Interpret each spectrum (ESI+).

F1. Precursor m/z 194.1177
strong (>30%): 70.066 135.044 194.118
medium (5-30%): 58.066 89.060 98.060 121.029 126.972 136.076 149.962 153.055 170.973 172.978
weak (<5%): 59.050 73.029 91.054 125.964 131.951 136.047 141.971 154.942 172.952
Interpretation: Likely formula C11H15NO2 ([M+H]+, ion C11H16NO2+). Estimated probability 0.78. It comes off at 40 s.
Peak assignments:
58.066 = C3H8N+
59.050 = C3H7O+
70.066 = C4H8N+
73.029 = C3H5O2+
91.054 = C7H7+
98.060 = C5H8NO+ (C6H8O lost)
121.029 = C7H5O2+ (C4H11N lost)
135.044 = C8H7O2+ (C3H9N lost)
136.076 = C8H10NO+ (C3H6O lost)
194.118 = precursor

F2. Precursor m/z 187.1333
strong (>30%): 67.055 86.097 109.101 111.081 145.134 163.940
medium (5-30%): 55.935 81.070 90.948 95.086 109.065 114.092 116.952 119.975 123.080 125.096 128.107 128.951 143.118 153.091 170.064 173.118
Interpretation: Small ions: 173.118 C9H17O3+, 145.134 C7H17N2O+, 143.118 C7H15N2O+, 128.107 C7H14NO+, 125.096 C8H13O+, 114.092 C6H12NO+, 111.081 C7H11O+, 109.101 C8H13+, 95.086 C7H11+, 81.070 C6H9+, 67.055 C5H7+. It comes off at 41 s.

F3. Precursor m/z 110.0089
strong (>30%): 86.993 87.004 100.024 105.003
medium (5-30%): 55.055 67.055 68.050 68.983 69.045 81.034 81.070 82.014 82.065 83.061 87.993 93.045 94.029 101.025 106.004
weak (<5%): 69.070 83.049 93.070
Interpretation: Likely magnesium adduct ion: MgC3H4NO2+. Estimated probability 0.96. It comes off at 48 s.

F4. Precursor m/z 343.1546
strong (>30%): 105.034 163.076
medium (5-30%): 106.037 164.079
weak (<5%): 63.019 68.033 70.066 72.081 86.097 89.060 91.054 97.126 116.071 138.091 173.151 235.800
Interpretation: Tentatively Di(propylene glycol) dibenzoate, CC(COCC(C)OC(=O)c1ccccc1)OC(=O)c1ccccc1 (C20H22O5, [M+H]+). Estimated probability 0.61. It comes off at 49 s.
Peak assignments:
105.034 = C7H5O+
163.076 = C10H11O2+
Ranked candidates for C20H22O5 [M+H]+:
Di(propylene glycol) dibenzoate, CC(COCC(C)OC(=O)c1ccccc1)OC(=O)c1ccccc1: 0.61
2-(2-benzoyloxypropoxy)propyl benzoate, CC(COC(=O)c1ccccc1)OCC(C)OC(=O)c1ccccc1: 0.11
3-(3-benzoyloxypropoxy)propyl benzoate, O=C(OCCCOCCCOC(=O)c1ccccc1)c1ccccc1: 0.10
2-(1-benzoyloxypropan-2-yloxy)propyl benzoate, CC(COC(=O)c1ccccc1)OC(C)COC(=O)c1ccccc1: 0.09
something else: 0.09

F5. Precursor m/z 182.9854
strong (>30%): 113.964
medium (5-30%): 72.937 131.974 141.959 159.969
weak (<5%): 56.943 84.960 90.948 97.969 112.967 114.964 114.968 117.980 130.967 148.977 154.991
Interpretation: Likely inorganic or metal-containing ion. Estimated probability 0.80. It comes off at 50 s.

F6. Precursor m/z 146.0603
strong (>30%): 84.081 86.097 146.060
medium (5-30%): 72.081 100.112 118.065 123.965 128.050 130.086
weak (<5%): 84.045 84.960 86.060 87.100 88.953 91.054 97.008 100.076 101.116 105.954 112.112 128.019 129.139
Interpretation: The ion is C9H8NO+. This scan alone may not settle the call. Much of the strong signal is not assigned to this ion. It comes off at 50 s.

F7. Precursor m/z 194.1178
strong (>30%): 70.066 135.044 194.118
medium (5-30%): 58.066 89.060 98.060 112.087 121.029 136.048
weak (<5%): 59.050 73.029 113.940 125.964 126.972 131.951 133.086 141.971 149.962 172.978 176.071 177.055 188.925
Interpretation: Likely formula C11H15NO2 ([M+H]+, ion C11H16NO2+). Estimated probability 0.79. It comes off at 51 s.
Peak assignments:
58.066 = C3H8N+
59.050 = C3H7O+
70.066 = C4H8N+
73.029 = C3H5O2+
98.060 = C5H8NO+ (C6H8O lost)
121.029 = C7H5O2+ (C4H11N lost)
135.044 = C8H7O2+ (C3H9N lost)
194.118 = precursor
Ranked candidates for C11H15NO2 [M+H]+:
1,3-Benzodioxolylbutanamine, CCC(N)Cc1ccc2c(c1)OCO2: 0.18
CNC(C)Cc1cccc(C(=O)O)c1 (in silico): 0.05
3-(2-aminobutyl)benzoic acid, CCC(N)Cc1cccc(C(=O)O)c1: 0.03
something else: 0.74

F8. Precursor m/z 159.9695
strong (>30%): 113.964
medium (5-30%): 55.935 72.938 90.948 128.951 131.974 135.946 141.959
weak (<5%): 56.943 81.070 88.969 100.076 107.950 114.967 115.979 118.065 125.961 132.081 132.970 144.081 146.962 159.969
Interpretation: Likely inorganic or metal-containing ion. Estimated probability 0.80. It comes off at 51 s.

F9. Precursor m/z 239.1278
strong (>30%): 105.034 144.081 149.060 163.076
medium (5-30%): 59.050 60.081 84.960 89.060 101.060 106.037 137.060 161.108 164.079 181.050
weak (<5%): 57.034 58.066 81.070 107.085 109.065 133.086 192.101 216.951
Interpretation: Tentative composition C13H19O4+. Estimated probability 0.71. It comes off at 55 s.
Peak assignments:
59.050 = C3H7O+
81.070 = C6H9+
89.060 = C4H9O2+
101.060 = C5H9O2+
105.034 = C7H5O+
109.065 = C7H9O+
137.060 = C8H9O2+
149.060 = C9H9O2+ (C4H10O2 lost)
163.076 = C10H11O2+ (C3H8O2 lost)
181.050 = C9H9O4+ (C4H10 lost)

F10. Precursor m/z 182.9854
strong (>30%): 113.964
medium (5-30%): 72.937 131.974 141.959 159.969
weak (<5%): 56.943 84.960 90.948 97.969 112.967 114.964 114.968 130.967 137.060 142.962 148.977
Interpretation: Likely inorganic or metal-containing ion. Estimated probability 0.80. It comes off at 61 s.

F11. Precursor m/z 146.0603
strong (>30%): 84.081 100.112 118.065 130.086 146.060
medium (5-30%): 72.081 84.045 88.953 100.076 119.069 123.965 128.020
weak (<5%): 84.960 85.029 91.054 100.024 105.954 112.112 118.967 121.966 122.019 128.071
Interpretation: The ion is C9H8NO+. Possibly formed in the source. Much of the strong signal is not assigned to this ion. It comes off at 61 s.

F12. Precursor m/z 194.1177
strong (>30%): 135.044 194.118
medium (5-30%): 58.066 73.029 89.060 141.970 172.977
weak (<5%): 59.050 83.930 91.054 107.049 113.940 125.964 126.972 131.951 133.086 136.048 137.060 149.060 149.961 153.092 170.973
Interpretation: Tentative composition C11H16NO2+. Estimated probability 0.66. It comes off at 61 s.
Peak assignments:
58.066 = C3H8N+
59.050 = C3H7O+
73.029 = C3H5O2+
91.054 = C7H7+
107.049 = C7H7O+ (C4H9NO lost)
135.044 = C8H7O2+ (C3H9N lost)
137.060 = C8H9O2+ (C3H7N lost)
149.060 = C9H9O2+ (C2H7N lost)
153.092 = C9H13O2+ (C2H3N lost)
194.118 = precursor
Ranked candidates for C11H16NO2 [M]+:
(3-carboxyphenyl)methyl-trimethylazanium, C[N+](C)(C)Cc1cccc(C(=O)O)c1: 0.37
(4-carboxyphenyl)methyl-trimethylazanium, C[N+](C)(C)Cc1ccc(C(=O)O)cc1: 0.05
something else: 0.58

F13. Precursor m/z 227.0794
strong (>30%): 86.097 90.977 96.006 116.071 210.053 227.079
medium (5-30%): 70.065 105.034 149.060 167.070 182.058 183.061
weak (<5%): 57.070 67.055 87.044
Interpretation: Likely Tryptophan, NC(Cc1c[nH]c2ccccc12)C(=O)O (C11H12N2O2, [M+Na]+). Likely class: Indoles and derivatives. Estimated probability 0.71. It comes off at 64 s.
Peak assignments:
57.070 = C4H9+
70.065 = C4H8N+
87.044 = C4H7O2+
96.006 = C2H3NNaO2+
105.034 = C7H5O+
116.071 = C5H10NO2+
149.060 = C9H9O2+ (C2H3N2Na lost)
182.058 = C10H9NNaO+ (CH3NO lost)
210.053 = C11H9NNaO2+ (NH3 lost)
227.079 = precursor
Ranked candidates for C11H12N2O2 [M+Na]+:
Tryptophan, NC(Cc1c[nH]c2ccccc12)C(=O)O: 0.71
Isotryptophan, NC(Cc1cc2ccccc2[nH]1)C(=O)O: 0.04
something else: 0.25

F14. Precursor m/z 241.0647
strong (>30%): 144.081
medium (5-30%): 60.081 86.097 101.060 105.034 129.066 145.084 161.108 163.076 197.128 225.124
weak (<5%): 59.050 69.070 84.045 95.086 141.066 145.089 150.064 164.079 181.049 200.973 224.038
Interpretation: Likely formula C10H12N2O3S ([M+H]+, ion C10H13N2O3S+). This ion alone may not settle the call. Estimated probability 0.77. It comes off at 64 s.
Peak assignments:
101.060 = C5H9O2+
105.034 = C7H5O+
129.066 = C5H9N2O2+
144.081 = C10H10N+ (H3NO3S lost)
161.108 = C10H13N2+ (SO3 lost)
163.076 = C10H11O2+ (H2N2OS lost)

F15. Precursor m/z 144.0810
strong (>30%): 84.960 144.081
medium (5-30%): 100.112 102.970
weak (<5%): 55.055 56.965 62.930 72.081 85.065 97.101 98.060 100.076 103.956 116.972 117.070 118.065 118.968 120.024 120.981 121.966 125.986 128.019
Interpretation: Tentative composition C10H10N+. Possibly formed in the source. It comes off at 66 s.

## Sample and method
Organism or sample type: Mus musculus
MS platform: Q Exactive
Method: C18 positive mode DDA Q Exactive
Material: feces
Title: Maternal Infant Mouse Antibiotics
